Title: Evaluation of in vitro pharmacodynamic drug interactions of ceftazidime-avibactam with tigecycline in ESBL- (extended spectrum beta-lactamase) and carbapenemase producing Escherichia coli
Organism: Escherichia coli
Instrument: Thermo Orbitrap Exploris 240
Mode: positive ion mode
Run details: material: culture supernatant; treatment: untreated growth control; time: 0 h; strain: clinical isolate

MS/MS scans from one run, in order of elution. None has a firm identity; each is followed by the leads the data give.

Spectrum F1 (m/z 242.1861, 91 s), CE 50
strong (>30%): 82.065 [C5H8N+ (C7H16N2O2 lost)] 83.068 84.081 [C5H10N+ (C7H14N2O2 lost)] 86.096 [C5H12N+ (C7H12N2O2 lost)] 113.108 [C6H13N2+ (C6H11NO2 lost)] 141.102 [C7H13N2O+ (C5H11NO lost)] 196.152 197.165 [C11H21N2O+ (CH3NO lost)] 225.159 [C12H21N2O2+ (NH3 lost)]
medium (5-30%): 70.065 [C4H8N+ (C8H16N2O2 lost)]
Interpretation: Tentative composition C12H24N3O2+. This scan alone may not settle the call. The spectrum may be mixed.
Possible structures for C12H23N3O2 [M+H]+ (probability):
  3-(4-aminobutyl)-6-(2-methylpropyl)piperazine-2,5-dione, CC(C)CC1NC(=O)C(CCCCN)NC1=O, p=0.14
  other, p=0.86

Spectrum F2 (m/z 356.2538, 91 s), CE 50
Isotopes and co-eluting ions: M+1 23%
strong (>30%): 84.081 [C5H10N+] 86.096 [C5H12N+] 98.096 [C6H12N+] 112.112 [C7H14N+]
medium (5-30%): 56.049 [C3H6N+] 69.070 [C5H9+] 100.112 [C6H14N+] 183.186 [C11H23N2+ (C7H11NO4 lost)] 211.180 [C12H23N2O+ (C6H11NO3 lost)] 225.103
Interpretation: Likely formula C18H33N3O4 ([M+H]+, ion C18H34N3O4+).

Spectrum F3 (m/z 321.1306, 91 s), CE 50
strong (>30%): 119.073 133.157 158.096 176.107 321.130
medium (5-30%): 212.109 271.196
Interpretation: Tentative composition C12H26KO7+. This ion alone may not settle the call. Some main peaks are unassigned, so the spectrum may be mixed.

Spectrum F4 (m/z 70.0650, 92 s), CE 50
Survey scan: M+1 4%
strong (>30%): 70.065 [precursor]
weak (<5%): 41.038 [C3H5+ (CH3N lost)] 43.054 [C3H7+ (HCN lost)] 68.049
Interpretation: Composition C4H8N+; not identified further. May be an in-source fragment.

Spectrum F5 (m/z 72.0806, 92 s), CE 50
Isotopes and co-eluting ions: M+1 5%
strong (>30%): 55.054 [C4H7+ (NH3 lost)] 72.081 [precursor]
medium (5-30%): 57.057
Interpretation: Composition C4H10N+; not identified further. May be an in-source fragment.

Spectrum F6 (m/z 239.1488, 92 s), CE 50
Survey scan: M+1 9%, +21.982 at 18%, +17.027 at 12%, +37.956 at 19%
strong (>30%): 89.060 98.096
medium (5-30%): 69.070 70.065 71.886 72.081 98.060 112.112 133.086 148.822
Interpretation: By mass alone: 133.086 C6H13O3+, 112.112 C7H14N+, 98.096 C6H12N+, 98.060 C5H8NO+, 89.060 C4H9O2+, 72.081 C4H10N+, 70.065 C4H8N+.

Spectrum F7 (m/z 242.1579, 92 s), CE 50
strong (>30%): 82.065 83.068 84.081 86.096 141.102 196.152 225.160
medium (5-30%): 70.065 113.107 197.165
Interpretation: Composition C12H21N2O3+; not identified further. The selected precursor is its M+1 isotope peak. The spectrum may be mixed.

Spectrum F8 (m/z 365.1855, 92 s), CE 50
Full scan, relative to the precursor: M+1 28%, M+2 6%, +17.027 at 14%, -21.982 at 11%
strong (>30%): 70.065 [C4H8N+] 268.133 [C17H18NO2+ (C5H7NO lost)]
medium (5-30%): 103.054 [C8H7+] 119.072 [C8H9N+•] 120.081 [C8H10N+] 130.065 [C9H8N+] 131.073 137.060 [C8H9O2+] 206.118 [C12H16NO2+ (C10H9NO lost)] 222.128 [C16H16N+ (C6H9NO3 lost)]
Interpretation: Likely formula C22H24N2O3 ([M+H]+, ion C22H25N2O3+).

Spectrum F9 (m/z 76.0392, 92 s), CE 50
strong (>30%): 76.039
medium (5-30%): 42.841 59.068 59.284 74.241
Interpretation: Tentative composition C2H6NO2+. This scan alone may not settle the call.

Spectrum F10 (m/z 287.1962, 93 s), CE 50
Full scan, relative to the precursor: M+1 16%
strong (>30%): 58.065 [C3H8N+] 69.070 [C5H9+] 86.096 [C5H12N+] 128.107 [C7H14NO+ (C7H13NO3 lost)] 140.143 [C9H18N+ (C5H9NO4 lost)] 142.122 [C8H16NO+ (C6H11NO3 lost)]
medium (5-30%): 72.081 [C4H10N+] 74.060 [C3H8NO+] 84.081 [C5H10N+] 110.096 [C7H12N+ (C7H15NO4 lost)]
Interpretation: Likely formula C14H26N2O4 ([M+H]+, ion C14H27N2O4+).

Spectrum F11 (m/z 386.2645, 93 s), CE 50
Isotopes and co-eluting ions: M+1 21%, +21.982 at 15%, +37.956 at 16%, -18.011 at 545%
strong (>30%): 70.065 [C4H8N+] 72.081 [C4H10N+] 86.097 [C5H12N+] 96.081 [C6H10N+] 128.107 [C7H14NO+] 227.176 [C12H23N2O2+ (C7H13NO3 lost)]
medium (5-30%): 130.068 227.121 241.192 [C13H25N2O2+ (C6H11NO3 lost)] 325.331
Interpretation: Tentative composition C19H36N3O5+.

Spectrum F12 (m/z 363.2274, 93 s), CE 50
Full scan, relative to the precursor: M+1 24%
strong (>30%): 86.096 [C5H12N+] 98.096 [C6H12N+] 121.065 [C8H9O+] 154.159 [C10H20N+] 200.164 [C11H22NO2+ (C9H9NO2 lost)] 204.138 [C13H18NO+ (C7H13NO3 lost)] 250.144 [C14H20NO3+ (C6H11NO lost)]
medium (5-30%): 69.070 [C5H9+] 123.044 [C7H7O2+] 136.076 [C8H10NO+]
Interpretation: Likely formula C20H30N2O4 ([M+H]+, ion C20H31N2O4+).
Possible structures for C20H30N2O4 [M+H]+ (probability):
  CC(C)CC1NC(CC(C)C)N(C(Cc2ccc(O)cc2)C(=O)O)C1=O (in silico), p=0.09
  CCC(C)C1NC(CC(C)C)N(C(Cc2ccc(O)cc2)C(=O)O)C1=O (in silico), p=0.03
  other, p=0.88

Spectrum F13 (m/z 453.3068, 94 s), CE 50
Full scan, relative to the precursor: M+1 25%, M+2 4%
strong (>30%): 70.065 [C4H8N+] 84.081 [C5H10N+] 98.096 [C6H12N+] 167.154 [C10H19N2+] 195.149 [C11H19N2O+] 223.144 [C12H19N2O2+]
medium (5-30%): 69.070 [C5H9+] 112.112 [C7H14N+] 211.181 [C12H23N2O+] 215.139 [C10H19N2O3+]
Interpretation: Tentative composition C23H41N4O5+.

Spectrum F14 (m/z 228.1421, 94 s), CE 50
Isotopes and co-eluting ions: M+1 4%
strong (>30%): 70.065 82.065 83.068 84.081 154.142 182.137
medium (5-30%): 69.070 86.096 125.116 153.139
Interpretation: Likely formula C11H18N2O3 ([M+H]+, ion C11H19N2O3+). Class: Carboxylic acids and derivatives. The selected precursor is its M+1 isotope peak.

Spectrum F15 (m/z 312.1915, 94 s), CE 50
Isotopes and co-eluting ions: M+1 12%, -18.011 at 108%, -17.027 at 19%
strong (>30%): 70.065 [C4H8N+] 82.065 [C5H8N+] 195.149 [C11H19N2O+ (C4H7NO3 lost)]
medium (5-30%): 69.070 [C5H9+] 98.006 127.087 [C6H11N2O+ (C9H15NO3 lost)] 139.087 [C7H11N2O+ (C8H15NO3 lost)] 167.063 167.155 [C10H19N2+ (C5H7NO4 lost)] 267.171 [C14H23N2O3+ (CH3NO lost)]
Interpretation: Tentative composition C15H26N3O4+.

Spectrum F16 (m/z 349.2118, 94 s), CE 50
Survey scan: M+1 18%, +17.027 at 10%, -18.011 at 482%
strong (>30%): 70.065 [C4H8N+] 72.081 [C4H10N+] 84.081 [C5H10N+] 86.097 [C5H12N+] 119.049 [C8H7O+] 121.065 [C8H9O+] 140.143 [C9H18N+] 236.129 250.144 [C14H20NO3+ (C5H9NO lost)] 301.155 [C17H21N2O3+ (C2H8O lost)]
Interpretation: Likely formula C19H28N2O4 ([M+H]+, ion C19H29N2O4+). Class: Carboxylic acids and derivatives.

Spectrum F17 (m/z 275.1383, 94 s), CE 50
strong (>30%): 98.096 [C6H12N+ (C9H7NO3 lost)]
medium (5-30%): 55.054 [C4H7+] 56.049 [C3H6N+] 61.011 70.065 [C4H8N+] 81.070 [C6H9+ (C9H10N2O3 lost)] 82.065 [C5H8N+ (C10H11NO3 lost)] 130.068 176.074 229.134 [C14H17N2O+ (CH2O2 lost)]
Interpretation: Likely formula C15H18N2O3 ([M+H]+, ion C15H19N2O3+). This scan alone may not settle the call. The spectrum may be mixed.

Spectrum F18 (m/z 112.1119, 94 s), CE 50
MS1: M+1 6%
strong (>30%): 56.049 [C3H6N+ (C4H8 lost)] 70.065 [C4H8N+ (C3H6 lost)] 84.081 [C5H10N+ (C2H4 lost)] 95.060
medium (5-30%): 54.012 55.054 [C4H7+ (C3H7N lost)] 69.034 69.070 [C5H9+ (C2H5N lost)] 112.112 [precursor]
Interpretation: Likely formula C7H13N ([M+H]+, ion C7H14N+).

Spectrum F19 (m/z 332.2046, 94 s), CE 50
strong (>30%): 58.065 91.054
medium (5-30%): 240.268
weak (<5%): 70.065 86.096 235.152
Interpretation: Composition C19H27N2O3+; not identified further. Class: Carboxylic acids and derivatives. The selected precursor is its M+1 isotope peak. The spectrum may be mixed.

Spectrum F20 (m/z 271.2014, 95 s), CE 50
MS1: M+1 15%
strong (>30%): 56.049 [C3H6N+] 70.065 [C4H8N+] 86.096 [C5H12N+ (C9H15NO3 lost)] 112.112 [C7H14N+ (C7H13NO3 lost)] 158.118 [C8H16NO2+ (C6H11NO lost)]
medium (5-30%): 69.070 [C5H9+] 84.081 [C5H10N+ (C9H17NO3 lost)] 102.055 [C4H8NO2+ (C10H19NO lost)] 112.076 [C6H10NO+ (C8H17NO2 lost)] 240.233
Interpretation: Likely formula C14H26N2O3 ([M+H]+, ion C14H27N2O3+).

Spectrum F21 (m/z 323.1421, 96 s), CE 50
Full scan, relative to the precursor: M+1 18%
strong (>30%): 61.011 [C2H5S+] 84.081 [C5H10N+] 113.994 146.097 [C10H12N+ (C6H11NO3S lost)] 148.168 210.124 [C12H18O3+•]
Interpretation: Likely formula C16H22N2O3S ([M+H]+, ion C16H23N2O3S+). This scan alone may not settle the call.

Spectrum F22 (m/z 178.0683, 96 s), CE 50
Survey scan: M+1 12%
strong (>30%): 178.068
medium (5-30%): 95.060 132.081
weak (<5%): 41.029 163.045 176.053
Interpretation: Tentative composition C10H12NS+.

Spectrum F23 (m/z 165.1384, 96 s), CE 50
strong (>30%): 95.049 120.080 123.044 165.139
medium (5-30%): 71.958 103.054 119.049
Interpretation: Tentative composition C10H17N2+. The spectrum may be mixed.

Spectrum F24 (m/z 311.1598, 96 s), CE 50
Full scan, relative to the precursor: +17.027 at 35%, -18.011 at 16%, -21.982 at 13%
strong (>30%): 70.065 [C4H8N+] 86.096 [C5H12N+] 97.028 [C5H5O2+] 152.071 [C8H10NO2+ (C7H13NO3 lost)] 166.087 [C9H12NO2+ (C6H11NO3 lost)] 265.152 311.161 [precursor]
medium (5-30%): 175.007 247.281
Interpretation: Likely formula C15H22N2O5 ([M+H]+, ion C15H23N2O5+).

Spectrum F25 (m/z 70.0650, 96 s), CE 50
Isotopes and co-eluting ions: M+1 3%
strong (>30%): 70.065 [precursor]
weak (<5%): 43.054 [C3H7+ (HCN lost)] 68.049
Interpretation: Composition C4H8N+; not identified further.

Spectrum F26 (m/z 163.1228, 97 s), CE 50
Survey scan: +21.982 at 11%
strong (>30%): 163.123 [precursor]
weak (<5%): 59.966 98.868 107.060 [C6H7N2+ (C4H8 lost)] 121.077 [C7H9N2+ (C3H6 lost)] 135.092 [C8H11N2+ (C2H4 lost)]
Interpretation: Likely formula C10H14N2 ([M+H]+, ion C10H15N2+).
Possible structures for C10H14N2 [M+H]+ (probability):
  2,3-dimethyl-1,2,3,4-tetrahydroquinoxaline, CC1Nc2ccccc2NC1C, p=0.08
  1,2,3,4,5,6-hexahydro-1,6-benzodiazocine, c1ccc2c(c1)NCCCCN2, p=0.04
  other, p=0.88

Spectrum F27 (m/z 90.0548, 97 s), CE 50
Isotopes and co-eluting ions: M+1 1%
strong (>30%): 44.049 [C2H6N+ (CH2O2 lost)]
weak (<5%): 90.055 [precursor]
Interpretation: Tentatively Alanine, CC(N)C(=O)O (C3H7NO2, [M+H]+).
Possible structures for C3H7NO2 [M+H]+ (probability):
  Alanine, CC(N)C(=O)O, p=0.51
  Sarcosine, CNCC(=O)O, p=0.13
  other, p=0.36

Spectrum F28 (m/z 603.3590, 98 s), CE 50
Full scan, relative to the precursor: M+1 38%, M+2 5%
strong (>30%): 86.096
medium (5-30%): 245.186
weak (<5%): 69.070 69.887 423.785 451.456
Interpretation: Candidate ion formulas, none certain: C28H51N4O10+ (score 0.57, explains 76%). Under C28H51N4O10+: assigned ions: 245.186 C12H25N2O3+, 86.096 C5H12N+.

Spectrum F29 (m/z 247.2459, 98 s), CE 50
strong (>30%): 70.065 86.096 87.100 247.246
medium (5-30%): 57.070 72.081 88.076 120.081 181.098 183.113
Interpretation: Composition C14H32NO2+; not identified further. The selected precursor is its M+1 isotope peak. The spectrum may be mixed.

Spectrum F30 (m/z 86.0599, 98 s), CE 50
strong (>30%): 44.049 [C2H6N+ (C2H2O lost)] 69.070 86.060 [precursor]
medium (5-30%): 41.038 [C3H5+ (CH3NO lost)] 42.034 [C2H4N+ (C2H4O lost)] 43.054 [C3H7+ (HNCO lost)] 57.057 69.033 [C4H5O+ (NH3 lost)]
weak (<5%): 44.013 58.065
Interpretation: Likely formula C4H7NO ([M+H]+, ion C4H8NO+). The spectrum may be mixed.
Possible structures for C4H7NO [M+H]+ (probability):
  pyrrolidin-3-one, O=C1CCNC1, p=0.10
  2-methylazetidin-3-one, CC1NCC1=O, p=0.03
  other, p=0.87

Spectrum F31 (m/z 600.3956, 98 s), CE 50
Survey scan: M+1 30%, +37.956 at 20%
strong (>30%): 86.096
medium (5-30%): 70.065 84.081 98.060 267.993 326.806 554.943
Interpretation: By mass alone: 86.096 C5H12N+, 70.065 C4H8N+. Candidate ion formulas, none certain: C28H58NO12+ (score 0.10, explains 54%).

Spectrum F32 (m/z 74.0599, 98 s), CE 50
strong (>30%): 56.049 [C3H6N+ (H2O lost)] 57.033 [C3H5O+ (NH3 lost)] 74.060 [precursor]
medium (5-30%): 46.065 [C2H8N+ (CO lost)]
weak (<5%): 56.327 62.261 72.190
Interpretation: Likely formula C3H7NO ([M+H]+, ion C3H8NO+).
Possible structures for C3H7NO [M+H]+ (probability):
  Aminoacetone, CC(=O)CN, p=0.39
  Propanamide, CCC(N)=O, p=0.09
  2-aminoprop-2-en-1-ol, C=C(N)CO, p=0.03
  other, p=0.49

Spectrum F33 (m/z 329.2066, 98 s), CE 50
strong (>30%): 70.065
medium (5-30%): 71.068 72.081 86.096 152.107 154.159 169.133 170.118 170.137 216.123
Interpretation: Candidate ion formulas, none certain: C16H29N2O5+ (score 0.57, explains 77%). The first would be C16H28N2O5 as [M+H]+. Under C16H29N2O5+: fragment formulas: 216.123 C10H18NO4+, 170.118 C9H16NO2+, 169.133 C9H17N2O+, 154.159 C10H20N+, 152.107 C9H14NO+, 86.096 C5H12N+, 72.081 C4H10N+, 70.065 C4H8N+. The spectrum may be mixed.

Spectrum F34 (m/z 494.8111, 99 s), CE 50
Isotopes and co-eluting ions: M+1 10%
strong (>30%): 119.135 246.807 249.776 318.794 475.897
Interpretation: Likely inorganic or metal-containing ion.
